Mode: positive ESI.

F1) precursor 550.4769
(71.086,100) <C5H11+>
(81.071,71) <C6H9+>
(121.102,22) <C9H13+>
(251.253,63)
Best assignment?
Tentatively the lipid Cer 32:0;O3 (C32H65NO4, [M+Na]+). This ion alone may not settle the call. (p = 0.52). It comes off at 633 s.

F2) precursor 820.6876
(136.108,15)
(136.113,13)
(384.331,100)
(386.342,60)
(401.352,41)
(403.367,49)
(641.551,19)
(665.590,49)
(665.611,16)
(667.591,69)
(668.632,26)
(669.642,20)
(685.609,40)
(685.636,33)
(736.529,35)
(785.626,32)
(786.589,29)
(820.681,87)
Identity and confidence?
Small ions: 136.113 C9H14N+. No confident formula. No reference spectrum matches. It comes off at 633 s.

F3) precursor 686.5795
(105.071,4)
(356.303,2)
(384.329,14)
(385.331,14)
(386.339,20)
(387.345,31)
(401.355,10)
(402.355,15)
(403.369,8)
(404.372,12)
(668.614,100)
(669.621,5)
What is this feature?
Tentative composition C42H81KNO3+. This ion alone may not settle the call. Much of the strong signal is not assigned to this ion. It comes off at 635 s.

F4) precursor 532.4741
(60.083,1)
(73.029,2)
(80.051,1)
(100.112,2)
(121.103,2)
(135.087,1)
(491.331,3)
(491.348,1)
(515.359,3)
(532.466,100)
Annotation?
Small ions: 100.112 C6H14N+, 80.051 C5H6N+, 73.029 C3H5O2+. No confident formula. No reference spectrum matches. It comes off at 646 s.

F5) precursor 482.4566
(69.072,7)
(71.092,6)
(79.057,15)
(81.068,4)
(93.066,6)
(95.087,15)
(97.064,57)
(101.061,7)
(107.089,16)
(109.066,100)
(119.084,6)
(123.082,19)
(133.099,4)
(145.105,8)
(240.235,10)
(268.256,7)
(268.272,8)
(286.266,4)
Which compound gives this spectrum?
Ranked ion formulas (unconfirmed): C30H60NO3+ (score 0.61, explains 45%). If right, neutral C30H59NO3, [M+H]+. Under C30H60NO3+: main product ions: 123.082 C8H11O+, 109.066 C7H9O+, 101.061 C5H9O2+, 97.064 C6H9O+, 95.087 C7H11+. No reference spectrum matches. It comes off at 647 s.

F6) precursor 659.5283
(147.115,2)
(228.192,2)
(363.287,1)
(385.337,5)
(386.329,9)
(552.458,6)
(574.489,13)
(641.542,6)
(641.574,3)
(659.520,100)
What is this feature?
Tentative composition C39H72NaO6+. This ion alone may not settle the call. It comes off at 648 s.

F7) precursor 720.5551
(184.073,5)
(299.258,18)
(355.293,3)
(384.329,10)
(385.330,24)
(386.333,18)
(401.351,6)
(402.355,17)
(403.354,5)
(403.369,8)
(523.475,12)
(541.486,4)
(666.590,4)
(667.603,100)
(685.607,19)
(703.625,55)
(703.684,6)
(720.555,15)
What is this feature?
Tentative composition C39H79NO8P+. Much of the strong signal is not assigned to this ion. It comes off at 649 s.

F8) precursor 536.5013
(73.049,7)
(148.065,7)
(207.027,7)
(250.251,17) <C17H32N+>
(256.256,6)
(262.253,100) <C18H32N+>
(264.260,15)
(278.281,5)
(280.265,15) <C18H34NO+>
(281.052,47)
(282.048,17)
(326.972,13)
(415.013,7)
(500.466,8)
(503.109,8)
(504.098,12)
(518.490,69) <C34H64NO2+ (H2O lost)>
(536.498,26) <C34H66NO3+ (precursor)>
Best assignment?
Likely the lipid Cer 34:2;O2 (C34H65NO3, [M+H]+). (p = 0.75). It comes off at 658 s.

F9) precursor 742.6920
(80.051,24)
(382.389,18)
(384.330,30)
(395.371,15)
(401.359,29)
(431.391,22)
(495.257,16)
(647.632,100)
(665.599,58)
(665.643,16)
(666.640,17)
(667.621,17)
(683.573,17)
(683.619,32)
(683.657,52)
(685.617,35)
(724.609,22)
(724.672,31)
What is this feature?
Losses from the precursor: C3H9N to 683.619. Small ions: 80.051 C5H6N+. No confident formula. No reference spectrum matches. It comes off at 670 s.

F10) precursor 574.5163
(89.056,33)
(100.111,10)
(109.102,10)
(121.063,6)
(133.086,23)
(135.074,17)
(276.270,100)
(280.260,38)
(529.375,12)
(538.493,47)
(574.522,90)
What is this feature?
Losses from the precursor: 2 H2O to 538.493. Small ions: 109.102 C8H13+, 100.111 C6H14N+. No confident formula. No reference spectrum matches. It comes off at 674 s.

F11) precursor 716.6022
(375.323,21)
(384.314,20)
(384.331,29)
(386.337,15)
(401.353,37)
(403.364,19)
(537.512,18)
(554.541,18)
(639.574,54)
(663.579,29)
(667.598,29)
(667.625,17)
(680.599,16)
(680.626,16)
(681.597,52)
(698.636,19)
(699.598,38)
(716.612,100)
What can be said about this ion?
Losses from the precursor: HCl to 680.626. No confident formula. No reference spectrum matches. It comes off at 675 s.

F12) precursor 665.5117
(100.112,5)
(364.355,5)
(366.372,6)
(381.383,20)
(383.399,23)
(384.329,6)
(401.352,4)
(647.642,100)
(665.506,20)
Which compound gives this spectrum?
The ion is C41H70NaO5+. This ion alone may not settle the call. Much of the strong signal is not assigned to this ion. It comes off at 676 s.

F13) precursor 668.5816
(155.142,3)
(295.238,4)
(381.384,3)
(381.396,3)
(383.395,14)
(384.398,3)
(385.337,6)
(387.350,9) <C23H47O4+>
(401.362,5) <C24H49O4+>
(402.368,3)
(498.404,5)
(632.552,13)
(632.607,5)
(647.629,7)
(650.571,100) <C40H76NO5+ (H2O lost)>
(650.637,4)
(650.664,9)
(668.586,85) <C40H78NO6+ (precursor)>
Best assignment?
Tentative composition C40H78NO6+. (p = 0.60). It comes off at 676 s.

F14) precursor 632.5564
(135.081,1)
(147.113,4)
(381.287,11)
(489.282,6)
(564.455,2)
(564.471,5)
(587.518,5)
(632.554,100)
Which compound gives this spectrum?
Tentative composition C38H75NNaO4+. This ion alone may not settle the call. It comes off at 683 s.

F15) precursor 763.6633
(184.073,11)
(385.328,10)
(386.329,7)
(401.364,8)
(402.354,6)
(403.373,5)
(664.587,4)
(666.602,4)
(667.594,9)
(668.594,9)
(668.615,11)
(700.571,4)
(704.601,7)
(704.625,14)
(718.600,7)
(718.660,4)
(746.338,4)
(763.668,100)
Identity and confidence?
No confident formula. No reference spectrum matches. It comes off at 683 s.

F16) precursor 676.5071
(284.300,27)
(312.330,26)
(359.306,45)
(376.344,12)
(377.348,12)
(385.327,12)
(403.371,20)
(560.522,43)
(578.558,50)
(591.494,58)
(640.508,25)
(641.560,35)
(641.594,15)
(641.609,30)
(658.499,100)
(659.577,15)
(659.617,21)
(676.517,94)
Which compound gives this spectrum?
Losses from the precursor: H2O to 658.499. No confident formula. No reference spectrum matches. It comes off at 703 s.

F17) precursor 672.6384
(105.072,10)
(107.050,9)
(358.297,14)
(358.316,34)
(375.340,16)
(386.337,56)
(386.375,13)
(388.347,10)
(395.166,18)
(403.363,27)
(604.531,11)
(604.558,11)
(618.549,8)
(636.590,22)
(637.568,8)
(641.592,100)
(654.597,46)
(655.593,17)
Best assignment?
Losses from the precursor: CH5N to 641.592. Small ions: 107.050 C7H7O+. No confident formula. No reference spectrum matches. It comes off at 707 s.

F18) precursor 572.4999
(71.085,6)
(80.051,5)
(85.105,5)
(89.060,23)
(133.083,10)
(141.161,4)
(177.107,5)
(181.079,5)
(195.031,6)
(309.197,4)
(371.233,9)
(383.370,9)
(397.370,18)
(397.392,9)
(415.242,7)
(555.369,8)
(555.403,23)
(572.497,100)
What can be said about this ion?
Small ions: 89.060 C4H9O2+, 71.085 C5H11+. No confident formula. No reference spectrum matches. It comes off at 711 s.

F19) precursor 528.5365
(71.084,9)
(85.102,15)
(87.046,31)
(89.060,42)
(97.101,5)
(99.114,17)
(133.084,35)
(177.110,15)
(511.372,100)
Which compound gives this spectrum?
Small ions: 97.101 C7H13+, 89.060 C4H9O2+, 85.102 C6H13+, 71.084 C5H11+. No confident formula. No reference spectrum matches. It comes off at 714 s.

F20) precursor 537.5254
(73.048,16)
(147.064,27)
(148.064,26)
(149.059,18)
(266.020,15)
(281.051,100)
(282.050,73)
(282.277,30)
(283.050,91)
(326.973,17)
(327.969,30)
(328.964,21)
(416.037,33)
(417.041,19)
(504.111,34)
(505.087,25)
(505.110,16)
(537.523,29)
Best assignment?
Tentative composition C35H69O3+. This ion alone may not settle the call. Much of the strong signal is not assigned to this ion. It comes off at 719 s.

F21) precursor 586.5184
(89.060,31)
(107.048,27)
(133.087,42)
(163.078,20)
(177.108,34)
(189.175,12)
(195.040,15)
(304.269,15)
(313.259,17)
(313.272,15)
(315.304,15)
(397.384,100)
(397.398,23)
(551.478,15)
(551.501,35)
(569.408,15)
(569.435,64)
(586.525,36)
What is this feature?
Losses from the precursor: H2O + NH3 to 551.478. Small ions: 89.060 C4H9O2+. No confident formula. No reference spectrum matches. It comes off at 724 s.

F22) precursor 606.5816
(177.128,12) <C12H17O+>
(207.102,12)
(208.104,13)
(209.109,9)
(263.161,9)
(264.174,15)
(265.158,18)
(304.289,13)
(336.322,15)
(350.342,100) <C23H44NO+>
(352.238,11)
(354.331,10)
(368.352,17) <C23H46NO2+>
(476.221,13)
(477.233,15)
(588.544,11)
(588.570,48) <C39H74NO2+ (H2O lost)>
(589.577,19)
Which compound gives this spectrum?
Tentatively the lipid Cer 39:2;O2 (C39H75NO3, [M+H]+). (p = 0.58). It comes off at 738 s.

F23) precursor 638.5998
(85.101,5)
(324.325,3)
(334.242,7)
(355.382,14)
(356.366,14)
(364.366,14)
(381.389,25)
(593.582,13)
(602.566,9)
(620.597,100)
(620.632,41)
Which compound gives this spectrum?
Tentative composition C40H78NO4+. What was isolated is the M+2 isotope of that ion. It comes off at 743 s.

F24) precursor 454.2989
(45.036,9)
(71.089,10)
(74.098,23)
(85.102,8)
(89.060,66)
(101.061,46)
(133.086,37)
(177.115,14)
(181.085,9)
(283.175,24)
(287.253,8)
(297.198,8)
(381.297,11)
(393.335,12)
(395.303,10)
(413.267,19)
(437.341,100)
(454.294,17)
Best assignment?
Small ions: 89.060 C4H9O2+, 85.102 C6H13+, 74.098 C4H12N+. No confident formula. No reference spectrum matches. It comes off at 752 s.

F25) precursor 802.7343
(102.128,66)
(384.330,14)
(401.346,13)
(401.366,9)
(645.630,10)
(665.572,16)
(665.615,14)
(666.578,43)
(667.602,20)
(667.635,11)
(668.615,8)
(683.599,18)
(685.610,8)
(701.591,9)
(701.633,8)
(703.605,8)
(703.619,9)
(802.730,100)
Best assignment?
Small ions: 102.128 C6H16N+. No confident formula. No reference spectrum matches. It comes off at 769 s.

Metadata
Source given for the study: unidentified soil organisms
Mass spectrometer: TripleTOF 5600
Study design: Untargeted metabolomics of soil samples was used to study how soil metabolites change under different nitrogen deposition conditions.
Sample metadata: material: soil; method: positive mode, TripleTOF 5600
Project: Nitrogen deposition soil samples
Tags: untargeted soil metabolomics
Accession: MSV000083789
